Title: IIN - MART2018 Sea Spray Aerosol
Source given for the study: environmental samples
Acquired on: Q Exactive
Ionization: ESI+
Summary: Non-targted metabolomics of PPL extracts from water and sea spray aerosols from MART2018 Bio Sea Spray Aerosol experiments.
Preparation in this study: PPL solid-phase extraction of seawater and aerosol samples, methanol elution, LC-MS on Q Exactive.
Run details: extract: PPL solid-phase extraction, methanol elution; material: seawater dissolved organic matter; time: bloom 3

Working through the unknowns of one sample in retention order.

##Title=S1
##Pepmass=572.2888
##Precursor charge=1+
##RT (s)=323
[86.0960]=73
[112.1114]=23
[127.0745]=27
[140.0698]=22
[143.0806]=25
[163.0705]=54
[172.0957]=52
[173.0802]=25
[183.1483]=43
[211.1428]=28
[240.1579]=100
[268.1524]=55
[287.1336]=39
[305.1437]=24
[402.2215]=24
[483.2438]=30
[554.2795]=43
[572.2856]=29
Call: Losses from the precursor: H2O to 554.2795. Tentative formulas, best first: C25H42N5O10+, score 0.85. Top candidate: [M+H]+ of C25H41N5O10. Under C25H42N5O10+: peaks explained: 554.2795 C25H40N5O9+, 402.2215 C18H32N3O7+, 305.1437 C11H21N4O6+, 287.1336 C11H19N4O5+, 268.1524 C14H22NO4+, 240.1579 C13H22NO3+, 211.1428 C11H19N2O2+, 183.1483 C10H19N2O+, 172.0957 C8H14NO3+, 163.0705 C5H11N2O4+, 143.0806 C6H11N2O2+, 140.0698 C7H10NO2+, 127.0745 C7H11O2+, 112.1114 C7H14N+, 86.0960 C5H12N+. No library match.

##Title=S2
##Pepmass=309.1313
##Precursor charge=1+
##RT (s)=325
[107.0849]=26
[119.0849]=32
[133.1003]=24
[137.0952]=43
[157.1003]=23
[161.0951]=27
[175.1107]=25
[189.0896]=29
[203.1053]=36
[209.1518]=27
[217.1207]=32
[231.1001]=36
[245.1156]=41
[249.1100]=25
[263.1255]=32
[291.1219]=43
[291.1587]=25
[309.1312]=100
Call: Best ion formula, uncertain: C16H21O6+.
Fragment ions: 309.1312: C16H21O6+ precursor | 263.1255: C15H19O4+ | 249.1100: C14H17O4+ | 245.1156: C15H17O3+ | 231.1001: C14H15O3+ | 217.1207: C14H17O2+ | 209.1518: C13H21O2+ | 203.1053: C13H15O2+ | 189.0896: C12H13O2+ | 175.1107: C12H15O+ | 161.0951: C11H13O+ | 157.1003: C12H13+ | 137.0952: C9H13O+ | 133.1003: C10H13+ | 119.0849: C9H11+ | 107.0849: C8H11+

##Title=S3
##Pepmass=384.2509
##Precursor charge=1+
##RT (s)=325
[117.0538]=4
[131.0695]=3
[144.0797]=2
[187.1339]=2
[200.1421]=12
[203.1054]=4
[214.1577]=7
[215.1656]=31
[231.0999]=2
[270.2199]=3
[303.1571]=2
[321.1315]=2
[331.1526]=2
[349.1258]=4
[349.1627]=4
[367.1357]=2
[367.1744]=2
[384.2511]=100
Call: Best ion formula, uncertain: C24H34NO3+.
Fragment ions: 384.2511: C24H34NO3+ precursor | 270.2199: C19H28N+ | 231.0999: C14H15O3+ | 215.1656: C15H21N+• | 214.1577: C15H20N+ | 203.1054: C13H15O2+ | 200.1421: C14H18N+ | 144.0797: C10H10N+ | 131.0695: C6H11O3+ | 117.0538: C5H9O3+

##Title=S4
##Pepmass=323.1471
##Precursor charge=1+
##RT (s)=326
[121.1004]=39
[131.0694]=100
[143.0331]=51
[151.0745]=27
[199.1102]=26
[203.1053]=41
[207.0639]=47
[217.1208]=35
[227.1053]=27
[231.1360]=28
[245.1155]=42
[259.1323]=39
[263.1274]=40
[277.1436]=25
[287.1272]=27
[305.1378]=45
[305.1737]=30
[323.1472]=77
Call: Likely formula C17H22O6 ([M+H]+, ion C17H23O6+).
Fragment ions: 323.1472: C17H23O6+ precursor | 245.1155: C15H17O3+ | 231.1360: C15H19O2+ | 227.1053: C15H15O2+ | 217.1208: C14H17O2+ | 207.0639: C11H11O4+ | 203.1053: C13H15O2+ | 199.1102: C14H15O+ | 151.0745: C9H11O2+ | 143.0331: C6H7O4+ | 131.0694: C6H11O3+ | 121.1004: C9H13+

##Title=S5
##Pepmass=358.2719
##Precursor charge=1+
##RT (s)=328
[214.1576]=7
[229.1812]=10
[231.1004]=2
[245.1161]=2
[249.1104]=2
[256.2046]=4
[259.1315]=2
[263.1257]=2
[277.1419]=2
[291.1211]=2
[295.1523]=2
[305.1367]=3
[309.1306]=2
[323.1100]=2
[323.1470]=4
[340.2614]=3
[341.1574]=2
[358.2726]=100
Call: Best ion formula, uncertain: C23H36NO2+.
Fragment ions: 358.2726: C23H36NO2+ precursor | 340.2614: C23H34NO+ | 256.2046: C18H26N+ | 229.1812: C16H23N+• | 214.1576: C15H20N+

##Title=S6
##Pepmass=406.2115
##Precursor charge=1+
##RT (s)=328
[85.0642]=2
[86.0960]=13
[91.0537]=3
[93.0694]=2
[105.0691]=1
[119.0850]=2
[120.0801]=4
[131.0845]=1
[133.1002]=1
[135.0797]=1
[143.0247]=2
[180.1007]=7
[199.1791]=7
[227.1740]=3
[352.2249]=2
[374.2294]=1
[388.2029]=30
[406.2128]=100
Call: Likely formula C23H32ClNO3 ([M+H]+, ion C23H33ClNO3+).

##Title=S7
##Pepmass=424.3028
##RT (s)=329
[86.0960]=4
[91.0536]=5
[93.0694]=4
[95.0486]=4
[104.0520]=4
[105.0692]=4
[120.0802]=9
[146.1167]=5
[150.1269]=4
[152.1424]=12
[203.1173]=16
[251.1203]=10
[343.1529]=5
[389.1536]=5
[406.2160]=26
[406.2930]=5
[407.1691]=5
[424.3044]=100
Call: Best ion formula, uncertain: C24H42NO5+.
Fragment ions: 424.3044: C24H42NO5+ precursor | 406.2930: C24H40NO4+ | 152.1424: C10H18N+ | 150.1269: C10H16N+ | 146.1167: C7H16NO2+ | 120.0802: C8H10N+ | 105.0692: C8H9+ | 95.0486: C6H7O+ | 93.0694: C7H9+ | 91.0536: C7H7+ | 86.0960: C5H12N+

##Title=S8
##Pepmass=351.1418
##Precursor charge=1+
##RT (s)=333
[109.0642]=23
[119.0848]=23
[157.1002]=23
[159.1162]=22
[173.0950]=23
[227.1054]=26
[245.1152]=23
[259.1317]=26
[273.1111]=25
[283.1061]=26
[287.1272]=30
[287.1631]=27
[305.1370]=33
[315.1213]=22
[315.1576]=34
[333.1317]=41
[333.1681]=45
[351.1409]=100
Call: Likely formula C18H22O7 ([M+H]+, ion C18H23O7+).
Fragment ions: 351.1409: C18H23O7+ precursor | 333.1317: C18H21O6+ | 315.1213: C18H19O5+ | 305.1370: C17H21O5+ | 273.1111: C16H17O4+ | 259.1317: C16H19O3+ | 245.1152: C15H17O3+ | 227.1054: C15H15O2+ | 173.0950: C12H13O+ | 159.1162: C12H15+ | 157.1002: C12H13+ | 119.0848: C9H11+ | 109.0642: C7H9O+
